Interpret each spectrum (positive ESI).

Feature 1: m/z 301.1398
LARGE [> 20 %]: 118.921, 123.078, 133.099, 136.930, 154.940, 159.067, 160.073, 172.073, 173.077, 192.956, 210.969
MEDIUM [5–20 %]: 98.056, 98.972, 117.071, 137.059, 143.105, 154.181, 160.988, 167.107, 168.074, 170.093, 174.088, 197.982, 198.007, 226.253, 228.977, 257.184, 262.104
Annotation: Best ion formula, uncertain: C16H22NaO4+. A better scan would help confirm this. Retention 7.2 min.

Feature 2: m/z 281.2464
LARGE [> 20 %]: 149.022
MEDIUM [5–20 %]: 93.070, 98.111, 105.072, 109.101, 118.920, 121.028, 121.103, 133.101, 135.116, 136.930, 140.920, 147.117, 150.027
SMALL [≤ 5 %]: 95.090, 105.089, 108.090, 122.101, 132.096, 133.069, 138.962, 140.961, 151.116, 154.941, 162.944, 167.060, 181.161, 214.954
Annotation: Best ion formula, uncertain: C18H33O2+. Much of the strong signal is not assigned to this ion. Retention 7.2 min.

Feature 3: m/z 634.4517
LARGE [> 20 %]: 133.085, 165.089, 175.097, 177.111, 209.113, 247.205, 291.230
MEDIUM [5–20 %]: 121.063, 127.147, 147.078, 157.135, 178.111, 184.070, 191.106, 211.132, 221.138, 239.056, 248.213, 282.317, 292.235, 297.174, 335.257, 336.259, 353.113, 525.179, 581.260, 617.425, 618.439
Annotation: Tentatively Nonoxynol-9, CCCCCCCCCc1ccc(OCCOCCOCCOCCOCCOCCOCCOCCOCCO)cc1 (C33H60O10, [M+NH4]+). (p = 0.63). Retention 7.3 min.
Possible structures for C33H60O10 [M+NH4]+ (probability): Nonoxynol-9, CCCCCCCCCc1ccc(OCCOCCOCCOCCOCCOCCOCCOCCOCCO)cc1 63%; CCCCCCC(C)(C)c1ccc(OCCOCCOCCOCCOCCOCCOCCOCCOCCO)cc1 20%; CCC(C)CCC(CC)c1ccc(OCCOCCOCCOCCOCCOCCOCCOCCOCCO)cc1 6%; not listed 11%
Peak assignments: 617.425: C33H61O10+ (NH3 lost); 335.257: C21H35O3+; 291.230: C19H31O2+; 248.213: C17H28O+•; 247.205: C17H27O+; 221.138: C10H21O5+; 211.132: C12H19O3+; 191.106: C12H15O2+; 177.111: C8H17O4+; 175.097: C8H15O4+; 133.085: C6H13O3+; 127.147: C9H19+

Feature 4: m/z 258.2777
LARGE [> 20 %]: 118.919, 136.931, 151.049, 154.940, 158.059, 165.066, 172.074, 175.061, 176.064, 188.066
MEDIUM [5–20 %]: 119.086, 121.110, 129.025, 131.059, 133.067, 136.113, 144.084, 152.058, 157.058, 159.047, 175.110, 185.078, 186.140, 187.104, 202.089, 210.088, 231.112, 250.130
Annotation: Best ion formula, uncertain: C16H36NO+. Much of the strong signal is not assigned to this ion. Retention 7.3 min.

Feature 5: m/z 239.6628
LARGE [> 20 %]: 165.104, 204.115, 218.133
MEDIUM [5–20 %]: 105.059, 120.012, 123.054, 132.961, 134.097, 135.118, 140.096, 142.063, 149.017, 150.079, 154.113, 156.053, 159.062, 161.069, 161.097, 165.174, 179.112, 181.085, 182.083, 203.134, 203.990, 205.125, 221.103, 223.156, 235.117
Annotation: No formula scored well. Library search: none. Retention 7.5 min.

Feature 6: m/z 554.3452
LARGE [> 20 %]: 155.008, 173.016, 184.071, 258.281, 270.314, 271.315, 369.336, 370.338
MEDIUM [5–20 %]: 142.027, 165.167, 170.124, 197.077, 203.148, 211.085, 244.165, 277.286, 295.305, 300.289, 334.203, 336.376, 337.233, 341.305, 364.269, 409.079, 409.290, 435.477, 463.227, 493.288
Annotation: Best ion formula, uncertain: C26H53NO9P+. A better scan would help confirm this. Retention 7.8 min.

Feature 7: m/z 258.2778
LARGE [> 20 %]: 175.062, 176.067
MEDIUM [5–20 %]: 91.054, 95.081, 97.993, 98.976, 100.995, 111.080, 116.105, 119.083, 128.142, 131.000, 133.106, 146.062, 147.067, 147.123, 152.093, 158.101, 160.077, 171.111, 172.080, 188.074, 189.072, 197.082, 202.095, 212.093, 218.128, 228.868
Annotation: Best ion formula, uncertain: C16H36NO+. Much of the strong signal is not assigned to this ion. Retention 7.9 min.

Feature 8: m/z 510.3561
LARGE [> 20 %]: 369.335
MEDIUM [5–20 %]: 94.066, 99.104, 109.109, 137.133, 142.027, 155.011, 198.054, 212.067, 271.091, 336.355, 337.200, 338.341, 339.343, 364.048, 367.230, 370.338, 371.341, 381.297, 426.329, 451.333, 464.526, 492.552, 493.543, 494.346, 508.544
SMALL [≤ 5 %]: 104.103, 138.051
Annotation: Best ion formula, uncertain: C25H53NO7P+. A better scan would help confirm this. (p = 0.75). Retention 8.0 min.
Peak assignments: 381.297: C23H41O4+ (C2H12NO3P lost); 369.335: C23H45O3+ (C2H8NO4P lost); 338.341: C22H44NO+ (C3H9O6P lost); 271.091: C9H20O7P+; 212.067: C6H15NO5P+; 155.011: C3H8O5P+

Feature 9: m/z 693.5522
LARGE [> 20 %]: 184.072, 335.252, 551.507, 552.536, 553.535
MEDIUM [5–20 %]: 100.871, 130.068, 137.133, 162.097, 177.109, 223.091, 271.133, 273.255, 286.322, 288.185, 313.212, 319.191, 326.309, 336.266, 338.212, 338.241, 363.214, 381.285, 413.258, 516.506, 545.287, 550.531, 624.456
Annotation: Precursor loses C2H8NO4P to 552.536. By mass alone: 137.133 C10H17+. No formula scored well. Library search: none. Retention 8.1 min.

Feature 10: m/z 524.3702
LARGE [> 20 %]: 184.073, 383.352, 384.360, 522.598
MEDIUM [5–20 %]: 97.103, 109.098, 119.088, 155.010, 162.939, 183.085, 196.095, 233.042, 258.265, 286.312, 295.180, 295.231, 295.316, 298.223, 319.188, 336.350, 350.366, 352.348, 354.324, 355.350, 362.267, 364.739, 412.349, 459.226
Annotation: Best ion formula, uncertain: C26H55NO7P+. Retention 8.1 min.

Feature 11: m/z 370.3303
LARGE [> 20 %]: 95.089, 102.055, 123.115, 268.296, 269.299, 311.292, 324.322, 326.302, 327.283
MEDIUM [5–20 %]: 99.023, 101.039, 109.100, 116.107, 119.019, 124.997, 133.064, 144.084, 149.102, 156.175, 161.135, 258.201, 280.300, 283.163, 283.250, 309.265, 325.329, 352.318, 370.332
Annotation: Composition C22H44NO3+; not identified further. Retention 8.1 min.

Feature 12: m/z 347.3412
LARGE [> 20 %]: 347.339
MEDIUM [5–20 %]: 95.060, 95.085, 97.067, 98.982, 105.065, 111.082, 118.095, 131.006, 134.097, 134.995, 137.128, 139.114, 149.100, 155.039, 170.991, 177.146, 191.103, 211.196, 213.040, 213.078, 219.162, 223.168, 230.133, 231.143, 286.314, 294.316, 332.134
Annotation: By mass alone: 134.097 C9H12N+, 105.065 C3H9N2O2+, 95.085 C7H11+, 95.060 C5H7N2+. No formula scored well. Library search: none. Retention 8.2 min.

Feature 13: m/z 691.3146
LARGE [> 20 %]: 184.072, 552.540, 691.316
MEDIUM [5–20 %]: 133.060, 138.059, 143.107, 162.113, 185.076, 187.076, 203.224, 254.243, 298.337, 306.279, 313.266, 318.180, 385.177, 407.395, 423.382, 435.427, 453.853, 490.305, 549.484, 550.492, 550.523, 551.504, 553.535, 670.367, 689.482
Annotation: By mass alone: 162.113 C7H16NO3+, 143.107 C8H15O2+. No formula scored well. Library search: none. Retention 8.4 min.

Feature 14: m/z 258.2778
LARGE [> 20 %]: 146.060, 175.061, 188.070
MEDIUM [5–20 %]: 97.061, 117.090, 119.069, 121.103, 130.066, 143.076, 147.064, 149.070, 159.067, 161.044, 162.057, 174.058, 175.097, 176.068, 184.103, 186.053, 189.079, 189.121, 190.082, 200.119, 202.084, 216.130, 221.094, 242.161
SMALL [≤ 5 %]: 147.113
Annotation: Best ion formula, uncertain: C16H36NO+. Much of the strong signal is not assigned to this ion. Retention 8.4 min.

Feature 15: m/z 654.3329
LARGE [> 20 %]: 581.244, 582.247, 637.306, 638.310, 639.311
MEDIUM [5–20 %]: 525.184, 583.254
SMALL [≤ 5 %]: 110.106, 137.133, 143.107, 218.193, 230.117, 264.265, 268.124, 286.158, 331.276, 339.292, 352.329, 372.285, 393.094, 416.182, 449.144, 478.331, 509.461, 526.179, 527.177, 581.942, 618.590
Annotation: Precursor loses NH3 to 637.306. No formula scored well. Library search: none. Retention 8.5 min.

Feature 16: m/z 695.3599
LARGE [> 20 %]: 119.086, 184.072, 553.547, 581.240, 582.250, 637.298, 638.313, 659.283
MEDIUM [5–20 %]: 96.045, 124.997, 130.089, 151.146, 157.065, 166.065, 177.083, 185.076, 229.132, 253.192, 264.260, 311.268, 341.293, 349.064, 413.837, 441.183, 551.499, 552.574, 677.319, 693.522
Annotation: By mass alone: 119.086 C9H11+. No formula scored well. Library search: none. Retention 8.5 min.

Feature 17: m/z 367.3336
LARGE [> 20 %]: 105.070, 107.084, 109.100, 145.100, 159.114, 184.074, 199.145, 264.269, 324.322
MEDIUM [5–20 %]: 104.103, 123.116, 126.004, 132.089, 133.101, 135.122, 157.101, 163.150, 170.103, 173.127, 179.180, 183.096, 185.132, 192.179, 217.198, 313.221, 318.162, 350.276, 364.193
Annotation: By mass alone: 157.101 C12H13+, 133.101 C10H13+, 123.116 C9H15+, 105.070 C8H9+. No formula scored well. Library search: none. Retention 8.7 min.

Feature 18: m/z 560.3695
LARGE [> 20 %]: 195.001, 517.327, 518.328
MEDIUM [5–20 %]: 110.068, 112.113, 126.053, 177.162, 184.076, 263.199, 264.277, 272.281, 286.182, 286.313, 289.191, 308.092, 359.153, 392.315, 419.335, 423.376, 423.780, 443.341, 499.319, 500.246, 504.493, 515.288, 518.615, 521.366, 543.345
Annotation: Precursor loses NH3 to 543.345. No formula scored well. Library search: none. Retention 8.7 min.

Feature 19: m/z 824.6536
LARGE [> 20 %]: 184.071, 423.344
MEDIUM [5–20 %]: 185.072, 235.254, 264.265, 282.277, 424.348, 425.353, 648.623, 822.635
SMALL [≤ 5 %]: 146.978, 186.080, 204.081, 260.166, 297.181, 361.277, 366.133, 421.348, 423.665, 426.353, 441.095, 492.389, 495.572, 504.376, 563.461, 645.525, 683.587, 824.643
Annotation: Best ion formula, uncertain: C48H91NO7P+. A better scan would help confirm this. (p = 0.63). Retention 8.9 min.
Peak assignments: 504.376: C27H55NO5P+; 423.344: C26H47O4+; 282.277: C18H36NO+; 204.081: C15H10N+; 184.071: C9H12O4+•

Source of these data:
Organism or sample type: Homo sapiens
Mass spectrometer: maXis
Treatment: culture in medium at set pH
Dose: pH 8.5
Clinical group: cystic fibrosis
Material: cystic fibrosis sputum
Project: WinCF pH Experiment Dec 2015
Tags: Cystic Fibrosis
Repository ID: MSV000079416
